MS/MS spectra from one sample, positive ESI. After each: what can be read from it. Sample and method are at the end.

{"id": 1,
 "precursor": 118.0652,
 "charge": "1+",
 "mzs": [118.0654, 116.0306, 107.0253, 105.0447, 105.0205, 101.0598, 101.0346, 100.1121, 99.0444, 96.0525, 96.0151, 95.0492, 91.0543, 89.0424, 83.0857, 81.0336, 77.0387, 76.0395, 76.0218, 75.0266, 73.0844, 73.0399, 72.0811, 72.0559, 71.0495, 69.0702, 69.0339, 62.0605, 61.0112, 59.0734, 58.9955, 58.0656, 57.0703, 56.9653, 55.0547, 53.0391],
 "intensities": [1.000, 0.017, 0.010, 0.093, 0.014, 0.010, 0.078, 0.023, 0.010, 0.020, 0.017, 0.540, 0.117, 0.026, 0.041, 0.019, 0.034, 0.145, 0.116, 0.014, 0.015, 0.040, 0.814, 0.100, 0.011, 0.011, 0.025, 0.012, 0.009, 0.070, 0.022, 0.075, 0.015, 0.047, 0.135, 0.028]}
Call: Best ion formula, uncertain: C8H8N+. RT = 1.0 min

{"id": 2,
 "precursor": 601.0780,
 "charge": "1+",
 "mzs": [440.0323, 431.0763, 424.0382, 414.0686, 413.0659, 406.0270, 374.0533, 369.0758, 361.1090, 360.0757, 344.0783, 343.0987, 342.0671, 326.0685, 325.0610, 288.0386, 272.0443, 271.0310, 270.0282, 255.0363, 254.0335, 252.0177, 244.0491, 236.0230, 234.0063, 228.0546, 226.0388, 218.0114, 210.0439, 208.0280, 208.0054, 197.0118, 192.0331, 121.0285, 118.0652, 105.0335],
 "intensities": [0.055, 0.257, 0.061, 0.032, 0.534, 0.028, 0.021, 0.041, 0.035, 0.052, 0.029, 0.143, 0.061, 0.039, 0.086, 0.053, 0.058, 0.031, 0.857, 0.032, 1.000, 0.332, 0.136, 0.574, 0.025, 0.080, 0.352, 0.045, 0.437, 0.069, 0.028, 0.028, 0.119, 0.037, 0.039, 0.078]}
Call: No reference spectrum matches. Ranked ion formulas (unconfirmed): C23H25N2O13S2+ (100% of fragment height). RT = 1.1 min

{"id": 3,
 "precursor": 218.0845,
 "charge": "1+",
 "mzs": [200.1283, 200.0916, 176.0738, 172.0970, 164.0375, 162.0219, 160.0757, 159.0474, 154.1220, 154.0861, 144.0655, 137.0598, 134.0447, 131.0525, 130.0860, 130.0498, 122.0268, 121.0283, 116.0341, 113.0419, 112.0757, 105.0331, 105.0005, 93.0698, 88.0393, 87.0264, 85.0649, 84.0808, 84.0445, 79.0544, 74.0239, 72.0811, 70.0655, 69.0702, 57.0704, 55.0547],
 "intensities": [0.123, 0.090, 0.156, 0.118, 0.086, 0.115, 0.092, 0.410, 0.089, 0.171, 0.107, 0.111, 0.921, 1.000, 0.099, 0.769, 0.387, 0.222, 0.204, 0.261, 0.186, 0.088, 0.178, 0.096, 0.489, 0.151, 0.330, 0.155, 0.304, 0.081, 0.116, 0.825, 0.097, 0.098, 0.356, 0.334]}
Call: Best ion formula, uncertain: C9H16NO3S+. Class: Carboxylic acids and derivatives. RT = 1.0 min.
Assigned peaks: 176.0738: C7H14NO2S+ (C2H2O lost); 172.0970: C8H14NO3+ (CH2S lost); 164.0375: C5H10NO3S+ (C4H6 lost); 162.0219: C5H8NO3S+ (C4H8 lost); 159.0474: C7H11O2S+ (C2H5NO lost); 154.1220: C9H16NO+ (O2S lost); 154.0861: C8H12NO2+ (CH4OS lost); 144.0655: C6H10NO3+ (C3H6S lost); 137.0598: C8H9O2+ (CH7NOS lost); 131.0525: C6H11OS+ (C3H5NO2 lost); 130.0860: C6H12NO2+ (C3H4OS lost); 130.0498: C5H8NO3+ (C4H8S lost); 122.0268: C3H8NO2S+ (C6H8O lost); 121.0283: C7H5O2+ (C2H11NOS lost); 116.0341: C4H6NO3+ (C5H10S lost); 113.0419: C6H9S+ (C3H7NO3 lost); 112.0757: C6H10NO+ (C3H6O2S lost); 105.0331: C7H5O+ (C2H11NO2S lost); 105.0005: C3H5O2S+ (C6H11NO lost); 93.0698: C7H9+ (C2H7NO3S lost); 88.0393: C3H6NO2+ (C6H10OS lost); 87.0264: C4H7S+ (C5H9NO3 lost); 85.0649: C5H9O+ (C4H7NO2S lost); 84.0808: C5H10N+ (C4H6O3S lost); 84.0445: C4H6NO+ (C5H10O2S lost); 79.0544: C6H7+ (C3H9NO3S lost); 74.0239: C2H4NO2+ (C7H12OS lost); 72.0811: C4H10N+ (C5H6O3S lost); 70.0655: C4H8N+ (C5H8O3S lost); 69.0702: C5H9+ (C4H7NO3S lost); 57.0704: C4H9+ (C5H7NO3S lost); 55.0547: C4H7+ (C5H9NO3S lost)

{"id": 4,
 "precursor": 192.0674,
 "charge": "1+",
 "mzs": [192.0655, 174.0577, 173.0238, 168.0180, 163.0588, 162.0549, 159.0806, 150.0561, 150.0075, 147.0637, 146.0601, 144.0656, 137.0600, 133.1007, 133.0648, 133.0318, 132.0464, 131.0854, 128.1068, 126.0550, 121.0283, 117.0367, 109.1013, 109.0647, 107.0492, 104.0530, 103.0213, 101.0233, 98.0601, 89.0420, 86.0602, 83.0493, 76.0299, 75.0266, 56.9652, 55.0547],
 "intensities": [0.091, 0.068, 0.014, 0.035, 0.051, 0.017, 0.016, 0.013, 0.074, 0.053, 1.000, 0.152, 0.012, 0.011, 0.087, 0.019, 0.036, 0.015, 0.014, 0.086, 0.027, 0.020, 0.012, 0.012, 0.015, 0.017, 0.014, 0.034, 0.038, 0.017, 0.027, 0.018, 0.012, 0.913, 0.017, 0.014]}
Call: Best ion formula, uncertain: C10H10NO3+. RT = 0.9 min

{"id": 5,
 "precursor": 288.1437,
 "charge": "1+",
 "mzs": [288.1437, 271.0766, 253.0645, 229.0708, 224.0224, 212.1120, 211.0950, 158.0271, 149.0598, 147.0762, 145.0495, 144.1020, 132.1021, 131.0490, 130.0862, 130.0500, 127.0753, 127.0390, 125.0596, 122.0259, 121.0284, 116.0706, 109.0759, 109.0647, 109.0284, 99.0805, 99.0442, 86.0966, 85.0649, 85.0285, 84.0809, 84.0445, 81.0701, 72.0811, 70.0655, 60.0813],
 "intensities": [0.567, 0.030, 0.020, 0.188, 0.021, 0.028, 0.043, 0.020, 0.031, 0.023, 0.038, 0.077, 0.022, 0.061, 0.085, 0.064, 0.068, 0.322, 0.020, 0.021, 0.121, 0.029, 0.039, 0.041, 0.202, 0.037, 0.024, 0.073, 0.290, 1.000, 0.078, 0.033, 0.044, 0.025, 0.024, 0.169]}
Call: Best ion formula, uncertain: C13H22NO6+. RT = 1.0 min.
Assigned peaks: 288.1437: C13H22NO6+ precursor; 229.0708: C10H13O6+ (C3H9N lost); 144.1020: C7H14NO2+ (C6H8O4 lost); 131.0490: C9H7O+ (C4H15NO5 lost); 130.0862: C6H12NO2+ (C7H10O4 lost); 130.0500: C5H8NO3+ (C8H14O3 lost); 127.0753: C7H11O2+ (C6H11NO4 lost); 127.0390: C6H7O3+ (C7H15NO3 lost); 121.0284: C7H5O2+ (C6H17NO4 lost); 109.0647: C7H9O+ (C6H13NO5 lost); 109.0284: C6H5O2+ (C7H17NO4 lost); 86.0966: C5H12N+; 85.0649: C5H9O+; 85.0285: C4H5O2+; 84.0809: C5H10N+; 81.0701: C6H9+; 60.0813: C3H10N+

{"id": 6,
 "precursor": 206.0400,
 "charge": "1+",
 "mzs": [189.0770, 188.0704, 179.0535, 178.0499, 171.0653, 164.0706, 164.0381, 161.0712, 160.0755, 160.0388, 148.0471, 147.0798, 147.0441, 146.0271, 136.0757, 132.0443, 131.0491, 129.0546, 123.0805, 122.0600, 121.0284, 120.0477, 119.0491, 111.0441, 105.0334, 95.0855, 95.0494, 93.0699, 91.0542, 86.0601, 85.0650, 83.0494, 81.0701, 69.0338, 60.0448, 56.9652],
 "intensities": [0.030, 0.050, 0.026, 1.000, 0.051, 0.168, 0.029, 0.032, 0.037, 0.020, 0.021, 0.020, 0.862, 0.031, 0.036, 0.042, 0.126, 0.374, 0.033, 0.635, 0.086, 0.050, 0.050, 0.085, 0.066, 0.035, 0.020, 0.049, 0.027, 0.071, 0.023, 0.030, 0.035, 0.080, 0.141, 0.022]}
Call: Reads as calcium adduct ion (CaC5H14N2O2S+). RT = 1.0 min

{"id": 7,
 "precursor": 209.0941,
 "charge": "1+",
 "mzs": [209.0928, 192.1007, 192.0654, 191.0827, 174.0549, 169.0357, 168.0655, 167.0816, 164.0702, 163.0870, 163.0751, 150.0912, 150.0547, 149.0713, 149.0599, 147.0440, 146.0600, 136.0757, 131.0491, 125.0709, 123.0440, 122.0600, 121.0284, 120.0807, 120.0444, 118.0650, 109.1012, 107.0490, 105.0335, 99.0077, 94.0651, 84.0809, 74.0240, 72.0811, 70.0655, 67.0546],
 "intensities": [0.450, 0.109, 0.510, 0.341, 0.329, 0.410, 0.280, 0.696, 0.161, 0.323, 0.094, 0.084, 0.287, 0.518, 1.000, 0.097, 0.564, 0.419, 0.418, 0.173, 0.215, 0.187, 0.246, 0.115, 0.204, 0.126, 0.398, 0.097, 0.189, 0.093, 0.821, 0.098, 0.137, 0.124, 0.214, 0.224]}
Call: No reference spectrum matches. Formula: undetermined. Precursor loses H2O to 191.0827. Low-mass fragments fit 167.0816 C8H11N2O2+, 136.0757 C8H10NO+, 109.1012 C8H13+, 99.0077 C4H3O3+, 94.0651 C6H8N+, 84.0809 C5H10N+, 74.0240 C2H4NO2+, 72.0811 C4H10N+, 70.0655 C4H8N+, 67.0546 C5H7+. Commonly read as 136.0757 (tyrosine immonium), 70.0655 (proline immonium), though other structures fit. RT = 0.9 min

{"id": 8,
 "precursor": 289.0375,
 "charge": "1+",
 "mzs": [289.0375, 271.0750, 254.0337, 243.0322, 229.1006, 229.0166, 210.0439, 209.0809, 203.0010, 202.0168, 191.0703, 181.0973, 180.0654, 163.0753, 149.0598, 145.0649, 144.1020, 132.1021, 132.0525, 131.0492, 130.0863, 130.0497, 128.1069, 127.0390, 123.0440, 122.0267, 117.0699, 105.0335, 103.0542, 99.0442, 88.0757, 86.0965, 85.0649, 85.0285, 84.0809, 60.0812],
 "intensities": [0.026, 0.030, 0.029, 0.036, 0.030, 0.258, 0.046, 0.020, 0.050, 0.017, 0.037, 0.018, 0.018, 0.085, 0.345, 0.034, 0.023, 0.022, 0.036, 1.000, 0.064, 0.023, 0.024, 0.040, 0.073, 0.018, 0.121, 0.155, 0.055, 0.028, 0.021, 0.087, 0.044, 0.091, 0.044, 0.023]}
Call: Likely formula C11H12O7S ([M+H]+, ion C11H13O7S+). RT = 1.0 min.
Assigned peaks: 289.0375: C11H13O7S+ precursor; 229.0166: C9H9O5S+ (C2H4O2 lost); 203.0010: C7H7O5S+ (C4H6O2 lost); 163.0753: C10H11O2+ (CH2O5S lost); 149.0598: C9H9O2+ (C2H4O5S lost); 131.0492: C9H7O+ (C2H6O6S lost); 127.0390: C6H7O3+ (C5H6O4S lost); 123.0440: C7H7O2+ (C4H6O5S lost); 117.0699: C9H9+ (C2H4O7S lost); 105.0335: C7H5O+ (C4H8O6S lost); 103.0542: C8H7+ (C3H6O7S lost); 85.0649: C5H9O+; 85.0285: C4H5O2+
Structure candidates, most likely first: O=C1CCC(Cc2ccc(O)c(OS(=O)(=O)O)c2)O1 as [M+H]+: 5%; O=C1CCC(Cc2ccc(OS(=O)(=O)O)c(O)c2)O1 as [M+H]+: 3%; 4-hydroxy-5-(4-hydroxy-3-sulfooxyphenyl)pentanoic acid, O=C(O)CCC(O)Cc1ccc(O)c(OS(=O)(=O)O)c1 as [M+H-H2O]+: 3%; something else: 89%

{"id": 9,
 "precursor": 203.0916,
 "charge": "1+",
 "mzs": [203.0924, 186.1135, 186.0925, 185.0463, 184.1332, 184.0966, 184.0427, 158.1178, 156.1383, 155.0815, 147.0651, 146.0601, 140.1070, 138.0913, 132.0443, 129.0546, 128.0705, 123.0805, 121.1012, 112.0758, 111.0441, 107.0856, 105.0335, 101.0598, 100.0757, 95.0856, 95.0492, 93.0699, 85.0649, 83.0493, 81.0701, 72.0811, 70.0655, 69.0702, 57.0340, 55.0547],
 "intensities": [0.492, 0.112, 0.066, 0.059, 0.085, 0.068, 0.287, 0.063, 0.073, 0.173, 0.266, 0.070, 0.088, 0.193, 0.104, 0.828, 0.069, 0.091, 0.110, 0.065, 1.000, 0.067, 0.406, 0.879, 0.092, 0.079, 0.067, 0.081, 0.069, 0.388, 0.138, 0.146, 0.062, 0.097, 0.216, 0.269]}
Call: Ion formula C9H15O5+; adduct and structure open. This scan alone may not settle the call. RT = 1.0 min.
Assigned peaks: 203.0924: C9H15O5+ precursor; 147.0651: C6H11O4+ (C3H4O lost); 129.0546: C6H9O3+ (C3H6O2 lost); 123.0805: C8H11O+ (CH4O4 lost); 111.0441: C6H7O2+ (C3H8O3 lost); 107.0856: C8H11+ (CH4O5 lost); 105.0335: C7H5O+ (C2H10O4 lost); 101.0598: C5H9O2+ (C4H6O3 lost); 95.0856: C7H11+ (C2H4O5 lost); 95.0492: C6H7O+ (C3H8O4 lost); 93.0699: C7H9+ (C2H6O5 lost); 85.0649: C5H9O+ (C4H6O4 lost); 83.0493: C5H7O+ (C4H8O4 lost); 81.0701: C6H9+ (C3H6O5 lost); 69.0702: C5H9+ (C4H6O5 lost); 57.0340: C3H5O+ (C6H10O4 lost); 55.0547: C4H7+ (C5H8O5 lost)
Structure candidates, most likely first: 6-(2,3-dihydroxypropoxy)-6-oxohexanoic acid, O=C(O)CCCCC(=O)OCC(O)CO as [M+H-H2O]+: 8%; 6-(oxiran-2-ylmethoxy)-6-oxohexanoic acid, O=C(O)CCCCC(=O)OCC1CO1 as [M+H]+: 3%; O=C1CCCCC(=O)OCC(O)CO1 as [M+H]+ (in silico): 3%; something else: 86%

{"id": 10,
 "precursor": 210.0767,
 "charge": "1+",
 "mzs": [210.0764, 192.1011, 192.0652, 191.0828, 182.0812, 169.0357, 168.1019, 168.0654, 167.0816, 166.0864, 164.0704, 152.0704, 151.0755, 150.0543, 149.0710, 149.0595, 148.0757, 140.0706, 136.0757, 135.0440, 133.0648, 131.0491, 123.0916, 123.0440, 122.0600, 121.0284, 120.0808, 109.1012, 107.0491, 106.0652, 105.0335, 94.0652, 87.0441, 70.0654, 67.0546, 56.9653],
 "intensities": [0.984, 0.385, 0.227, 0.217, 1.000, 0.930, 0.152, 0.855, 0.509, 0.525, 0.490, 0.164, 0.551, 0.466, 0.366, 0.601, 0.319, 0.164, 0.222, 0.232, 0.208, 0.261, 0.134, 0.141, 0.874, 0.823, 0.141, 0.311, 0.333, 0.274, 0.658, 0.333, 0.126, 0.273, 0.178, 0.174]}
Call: Likely formula C10H11NO4 ([M+H]+, ion C10H12NO4+). RT = 1.0 min.
Assigned peaks: 210.0764: C10H12NO4+ precursor; 192.0652: C10H10NO3+ (H2O lost); 182.0812: C9H12NO3+ (CO lost); 168.0654: C8H10NO3+ (C2H2O lost); 166.0864: C9H12NO2+ (CO2 lost); 164.0704: C9H10NO2+ (CH2O2 lost); 152.0704: C8H10NO2+ (C2H2O2 lost); 151.0755: C9H11O2+ (CHNO2 lost); 150.0543: C8H8NO2+ (C2H4O2 lost); 149.0595: C9H9O2+ (CH3NO2 lost); 148.0757: C9H10NO+ (CH2O3 lost); 140.0706: C7H10NO2+ (C3H2O2 lost); 136.0757: C8H10NO+ (C2H2O3 lost); 135.0440: C8H7O2+ (C2H5NO2 lost); 133.0648: C9H9O+ (CH3NO3 lost); 131.0491: C9H7O+ (CH5NO3 lost); 123.0440: C7H7O2+ (C3H5NO2 lost); 122.0600: C7H8NO+ (C3H4O3 lost); 121.0284: C7H5O2+ (C3H7NO2 lost); 120.0808: C8H10N+ (C2H2O4 lost); 107.0491: C7H7O+ (C3H5NO3 lost); 106.0652: C7H8N+ (C3H4O4 lost); 105.0335: C7H5O+ (C3H7NO3 lost); 94.0652: C6H8N+ (C4H4O4 lost); 87.0441: C4H7O2+ (C6H5NO2 lost); 70.0654: C4H8N+ (C6H4O4 lost); 67.0546: C5H7+ (C5H5NO4 lost)

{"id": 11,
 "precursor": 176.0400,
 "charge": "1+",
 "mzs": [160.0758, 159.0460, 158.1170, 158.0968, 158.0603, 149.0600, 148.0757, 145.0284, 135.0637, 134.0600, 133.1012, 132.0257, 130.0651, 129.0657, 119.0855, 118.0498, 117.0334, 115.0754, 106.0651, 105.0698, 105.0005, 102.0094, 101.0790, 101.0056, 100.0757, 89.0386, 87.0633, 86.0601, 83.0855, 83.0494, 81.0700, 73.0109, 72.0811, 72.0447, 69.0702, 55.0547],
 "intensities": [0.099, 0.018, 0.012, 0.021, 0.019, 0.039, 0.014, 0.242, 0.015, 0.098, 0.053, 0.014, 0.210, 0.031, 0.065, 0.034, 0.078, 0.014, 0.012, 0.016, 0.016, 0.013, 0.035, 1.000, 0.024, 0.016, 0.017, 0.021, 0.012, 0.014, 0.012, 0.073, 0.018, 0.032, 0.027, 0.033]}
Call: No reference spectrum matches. Formula: undetermined. Low-mass fragments fit 130.0651 C9H8N+. Commonly read as 130.0651 (indole methylene), though other structures fit. RT = 1.0 min

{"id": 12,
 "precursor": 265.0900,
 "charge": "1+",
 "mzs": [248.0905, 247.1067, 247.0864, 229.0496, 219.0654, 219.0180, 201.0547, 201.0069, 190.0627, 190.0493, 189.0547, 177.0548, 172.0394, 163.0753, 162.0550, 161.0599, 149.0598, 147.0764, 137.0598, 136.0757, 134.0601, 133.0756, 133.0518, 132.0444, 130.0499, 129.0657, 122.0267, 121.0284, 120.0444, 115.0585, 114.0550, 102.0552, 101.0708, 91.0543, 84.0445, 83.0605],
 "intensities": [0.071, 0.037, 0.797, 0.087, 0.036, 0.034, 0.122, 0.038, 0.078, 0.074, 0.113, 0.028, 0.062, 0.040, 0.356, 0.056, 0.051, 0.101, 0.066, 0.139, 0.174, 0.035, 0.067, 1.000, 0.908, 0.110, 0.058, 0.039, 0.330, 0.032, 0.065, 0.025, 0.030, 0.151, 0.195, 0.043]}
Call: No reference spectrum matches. Formula: undetermined. Low-mass fragments fit 147.0764 C5H11N2O3+, 130.0499 C5H8NO3+, 129.0657 C5H9N2O2+, 114.0550 C5H8NO2+, 91.0543 C7H7+, 84.0445 C4H6NO+. Commonly read as 91.0543 (benzyl or tropylium), 84.0445 (glutamate or glutamine fragment), though other structures fit. RT = 1.0 min

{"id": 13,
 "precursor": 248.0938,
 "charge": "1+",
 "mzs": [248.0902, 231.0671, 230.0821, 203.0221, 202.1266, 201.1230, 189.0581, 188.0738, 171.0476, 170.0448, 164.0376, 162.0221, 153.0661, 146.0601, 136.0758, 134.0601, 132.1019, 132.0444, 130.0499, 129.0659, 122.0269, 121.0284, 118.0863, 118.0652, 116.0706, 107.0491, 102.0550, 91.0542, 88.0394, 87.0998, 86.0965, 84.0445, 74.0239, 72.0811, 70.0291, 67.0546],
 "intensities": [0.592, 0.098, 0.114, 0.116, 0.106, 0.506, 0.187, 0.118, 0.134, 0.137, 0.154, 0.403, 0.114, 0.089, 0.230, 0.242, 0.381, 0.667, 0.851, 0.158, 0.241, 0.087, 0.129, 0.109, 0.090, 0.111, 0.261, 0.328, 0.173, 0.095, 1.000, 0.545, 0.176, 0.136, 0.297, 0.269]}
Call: Best ion formula, uncertain: C10H18NO4S+. This scan alone may not settle the call. RT = 0.9 min.
Assigned peaks: 189.0581: C8H13O3S+ (C2H5NO lost); 188.0738: C8H14NO2S+ (C2H4O2 lost); 171.0476: C8H11O2S+ (C2H7NO2 lost); 170.0448: C7H8NO4+ (C3H10S lost); 164.0376: C5H10NO3S+ (C5H8O lost); 162.0221: C5H8NO3S+ (C5H10O lost); 121.0284: C7H5O2+ (C3H13NO2S lost); 107.0491: C7H7O+ (C3H11NO3S lost); 91.0542: C7H7+ (C3H11NO4S lost); 67.0546: C5H7+ (C5H11NO4S lost)

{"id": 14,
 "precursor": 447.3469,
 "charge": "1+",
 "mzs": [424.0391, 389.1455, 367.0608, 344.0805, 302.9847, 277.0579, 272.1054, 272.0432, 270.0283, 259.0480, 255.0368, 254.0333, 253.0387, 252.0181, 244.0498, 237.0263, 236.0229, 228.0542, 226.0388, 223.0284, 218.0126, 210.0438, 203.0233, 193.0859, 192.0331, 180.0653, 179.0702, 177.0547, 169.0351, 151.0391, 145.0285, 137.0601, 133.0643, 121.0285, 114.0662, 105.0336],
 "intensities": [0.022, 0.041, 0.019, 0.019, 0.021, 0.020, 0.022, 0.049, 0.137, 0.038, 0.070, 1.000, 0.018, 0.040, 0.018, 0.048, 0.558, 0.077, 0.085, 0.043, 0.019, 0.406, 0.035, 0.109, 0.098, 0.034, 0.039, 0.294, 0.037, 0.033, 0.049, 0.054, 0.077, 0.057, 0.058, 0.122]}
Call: Best ion formula, uncertain: C28H47O4+. This scan alone may not settle the call. Much of the strong signal is not assigned to this ion. RT = 1.0 min

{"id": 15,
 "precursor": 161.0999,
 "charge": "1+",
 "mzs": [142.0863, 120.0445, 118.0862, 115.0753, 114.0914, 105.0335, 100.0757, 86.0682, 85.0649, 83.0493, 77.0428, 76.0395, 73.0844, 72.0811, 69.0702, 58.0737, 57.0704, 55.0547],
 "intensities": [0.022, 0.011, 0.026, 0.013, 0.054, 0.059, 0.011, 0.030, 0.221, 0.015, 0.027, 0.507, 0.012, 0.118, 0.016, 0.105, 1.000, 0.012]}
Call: Likely formula C7H13NO3 ([M+H]+, ion C7H14NO3+). Class: Carboxylic acids and derivatives. What was isolated is the M+1 isotope of that ion. RT = 1.0 min

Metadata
Source: Homo sapiens
MS platform: Q Exactive
Preparation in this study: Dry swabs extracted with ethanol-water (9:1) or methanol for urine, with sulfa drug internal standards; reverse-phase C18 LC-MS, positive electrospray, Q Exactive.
Sample metadata: method: C18 positive ESI, Q Exactive; extract: methanol; material: urine; clinical group: healthy
Project: Amerindians UrbanizationGradient
Repository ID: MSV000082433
